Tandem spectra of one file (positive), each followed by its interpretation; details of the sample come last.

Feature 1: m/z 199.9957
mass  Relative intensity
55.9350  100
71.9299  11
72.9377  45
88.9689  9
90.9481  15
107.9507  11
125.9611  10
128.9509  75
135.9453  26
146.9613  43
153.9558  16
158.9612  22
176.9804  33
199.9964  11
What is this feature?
Reads as inorganic or metal-containing ion. (p = 0.80). Retention 6.4 min.

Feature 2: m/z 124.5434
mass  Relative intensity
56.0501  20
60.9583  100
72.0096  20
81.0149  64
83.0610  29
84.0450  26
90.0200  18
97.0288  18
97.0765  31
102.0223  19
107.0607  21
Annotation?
Unassigned. Retention 6.4 min.

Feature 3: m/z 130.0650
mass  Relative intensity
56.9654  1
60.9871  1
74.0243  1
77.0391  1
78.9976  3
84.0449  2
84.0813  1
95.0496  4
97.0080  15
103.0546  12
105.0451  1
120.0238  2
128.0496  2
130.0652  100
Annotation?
Neutral losses: HCN to 103.0546. Main product ions: 103.0546 C8H7+, 77.0391 C6H5+. The ion is C9H8N+. Retention 6.4 min.

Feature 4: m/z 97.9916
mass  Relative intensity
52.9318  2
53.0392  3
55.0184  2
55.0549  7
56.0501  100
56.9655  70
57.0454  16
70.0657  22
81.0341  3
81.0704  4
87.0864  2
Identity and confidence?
Unassigned. Retention 6.4 min.

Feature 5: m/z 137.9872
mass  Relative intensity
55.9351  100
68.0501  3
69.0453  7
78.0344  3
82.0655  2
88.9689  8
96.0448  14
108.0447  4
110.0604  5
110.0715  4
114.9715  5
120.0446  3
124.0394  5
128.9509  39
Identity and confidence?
Reads as inorganic or metal-containing ion. (p = 0.80). Retention 6.5 min.

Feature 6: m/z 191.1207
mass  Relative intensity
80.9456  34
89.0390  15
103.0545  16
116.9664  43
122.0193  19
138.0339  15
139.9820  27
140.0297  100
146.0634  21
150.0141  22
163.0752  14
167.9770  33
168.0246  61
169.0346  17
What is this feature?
Neutral losses: C2H7N to 146.0634. Retention 6.5 min.

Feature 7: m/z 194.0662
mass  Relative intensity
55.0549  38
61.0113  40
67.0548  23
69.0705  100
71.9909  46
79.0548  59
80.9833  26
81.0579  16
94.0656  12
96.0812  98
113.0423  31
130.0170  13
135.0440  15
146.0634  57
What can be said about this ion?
Neutral losses: CH4S to 146.0634. Main product ions: 96.0812 C6H10N+, 69.0705 C5H9+. Tentative composition C7H16NOS2+. (p = 0.57). Retention 6.5 min.
Chance of each structure for C7H15NOS2 [M+H]+: N-hydroxy-6-methylsulfanylhexanethioamide, CSCCCCCC(=S)NO 0.06; CSCCCCCC(=N)SO (in silico) 0.06; other 0.88

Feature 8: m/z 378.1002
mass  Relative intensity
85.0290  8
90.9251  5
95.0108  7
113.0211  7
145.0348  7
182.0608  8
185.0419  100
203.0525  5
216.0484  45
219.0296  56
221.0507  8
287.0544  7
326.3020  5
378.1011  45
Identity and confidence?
Neutral losses: C6H10O5 to 216.0484. Assigned ions: 113.0211 C3H6NaO3+, 95.0108 C3H4NaO2+, 85.0290 C4H5O2+. Tentatively 5-Methylthiopentyldesulfoglucosinolate, CSCCCCCC(=NO)SC1OC(CO)C(O)C(O)C1O or a related isomer (C13H25NO6S2, [M+Na]+). (p = 0.52). Retention 6.5 min.
Chance of each structure for C13H25NO6S2 [M+Na]+: 5-Methylthiopentyldesulfoglucosinolate, CSCCCCCC(=NO)SC1OC(CO)C(O)C(O)C1O 0.46; other 0.54

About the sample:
Source: Arabidopsis thaliana
Instrument: Q Exactive
Preparation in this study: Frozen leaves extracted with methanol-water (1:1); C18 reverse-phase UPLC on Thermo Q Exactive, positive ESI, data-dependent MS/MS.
Run details: extract: methanol-water (1:1); time: 0 h after wounding; material: leaves; setting: ambient light; method: C18 reverse phase, positive ESI, Q Exactive; treatment: wounding; genotype: sulfotransferase 2a mutant
Dataset: Athaliana WT mutant 0-6h positive mode
